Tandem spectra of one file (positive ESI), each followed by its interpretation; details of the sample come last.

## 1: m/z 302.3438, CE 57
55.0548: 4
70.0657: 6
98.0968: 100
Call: Fragments with one fitting formula: 98.0968 C6H12N+, 70.0657 C4H8N+. No confident formula. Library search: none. The spectrum may be mixed. RT 0.7 min.

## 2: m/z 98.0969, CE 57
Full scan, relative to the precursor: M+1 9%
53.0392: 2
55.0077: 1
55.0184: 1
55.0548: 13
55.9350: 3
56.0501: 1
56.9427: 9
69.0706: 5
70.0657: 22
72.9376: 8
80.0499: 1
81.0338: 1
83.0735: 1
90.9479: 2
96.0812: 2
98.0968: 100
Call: Precursor loses C2H4 to 70.0657. Fragments with one fitting formula: 96.0812 C6H10N+, 70.0657 C4H8N+, 56.0501 C3H6N+, 55.0548 C4H7+, 53.0392 C4H5+. No confident formula. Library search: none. RT 0.8 min.

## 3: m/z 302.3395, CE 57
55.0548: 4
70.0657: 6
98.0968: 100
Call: Fragments with one fitting formula: 98.0968 C6H12N+, 70.0657 C4H8N+. No confident formula. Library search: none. The spectrum may be mixed. RT 0.8 min.

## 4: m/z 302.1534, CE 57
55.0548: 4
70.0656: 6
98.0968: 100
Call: Tentative formulas, best first: C13H24N3O3S+ (score 0.64, explains 100%); C21H20NO+ (score 0.34, explains 100%). Top candidate: [M+H]+ of C13H23N3O3S. If C13H24N3O3S+: fragment formulas: 98.0968 C6H12N+, 70.0656 C4H8N+. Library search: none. The spectrum may be mixed. RT 0.8 min.

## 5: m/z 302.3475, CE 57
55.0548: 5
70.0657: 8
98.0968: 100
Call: Fragments with one fitting formula: 98.0968 C6H12N+, 70.0657 C4H8N+, 55.0548 C4H7+. No confident formula. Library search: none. The spectrum may be mixed. RT 0.8 min.

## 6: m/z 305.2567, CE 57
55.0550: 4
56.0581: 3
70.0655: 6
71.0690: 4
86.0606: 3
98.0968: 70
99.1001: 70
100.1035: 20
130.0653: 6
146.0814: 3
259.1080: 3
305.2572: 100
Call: Fragments with one fitting formula: 98.0968 C6H12N+, 70.0655 C4H8N+. No confident formula. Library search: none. RT 0.8 min.

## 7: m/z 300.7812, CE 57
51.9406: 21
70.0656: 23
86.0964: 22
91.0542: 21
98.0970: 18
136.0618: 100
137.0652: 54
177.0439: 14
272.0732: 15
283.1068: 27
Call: Fragments with one fitting formula: 98.0970 C6H12N+, 91.0542 C7H7+, 86.0964 C5H12N+, 70.0656 C4H8N+. No confident formula. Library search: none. RT 0.8 min.

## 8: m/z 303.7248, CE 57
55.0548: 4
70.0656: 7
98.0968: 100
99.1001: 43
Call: Fragments with one fitting formula: 98.0968 C6H12N+, 70.0656 C4H8N+. No confident formula. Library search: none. The spectrum may be mixed. RT 0.8 min.

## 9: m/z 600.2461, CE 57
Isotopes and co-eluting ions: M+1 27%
70.0656: 3 C4H8N+
84.0811: 1 C5H10N+
150.0558: 1 C8H8NO2+
374.8630: 1
487.1620: 1
556.2179: 2
600.2460: 100 C24H43KN5O8S+ precursor
Call: C24H43KN5O8S+; most likely C24H43N5O8S as [M+K]+. No structure assigned. Another ion of the same compound would help confirm this. Estimated probability 0.88. RT 2.4 min.

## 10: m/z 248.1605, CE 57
56.0501: 12 C3H6N+ (C7H16N2O4 lost)
70.0657: 17 C4H8N+ (C6H14N2O4 lost)
71.0690: 3
74.0606: 4 C3H8NO+ (C7H14N2O3 lost)
84.0813: 100 C5H10N+ (C5H12N2O4 lost)
101.1078: 3
110.0716: 4 C5H8N3+ (C5H14O4 lost)
129.1025: 13 C6H13N2O+ (C4H9NO3 lost)
130.0865: 4 C6H12NO2+ (C4H10N2O2 lost)
147.1130: 4
230.1504: 3
231.1344: 5 C10H19N2O4+ (NH3 lost)
248.1618: 31 C10H22N3O4+ precursor
Call: Likely Thr-Lys, CC(O)C(N)C(=O)NC(CCCCN)C(=O)O or a close isomer (C10H21N3O4, [M+H]+). Class: Carboxylic acids and derivatives. Estimated probability 0.71. RT 3.0 min.
Possible structures for C10H21N3O4 [M+H]+ (probability): 71% Thr-Lys, CC(O)C(N)C(=O)NC(CCCCN)C(=O)O; 29% other

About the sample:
MS platform: Thermo Q Exactive HF hybrid Orbitrap
Treatment: Trihexyphenidylhydrochloride
Medium: Brain Heart Infusion
Run type: medium control
Dose: 20 µM
Material: bacterial growth medium
This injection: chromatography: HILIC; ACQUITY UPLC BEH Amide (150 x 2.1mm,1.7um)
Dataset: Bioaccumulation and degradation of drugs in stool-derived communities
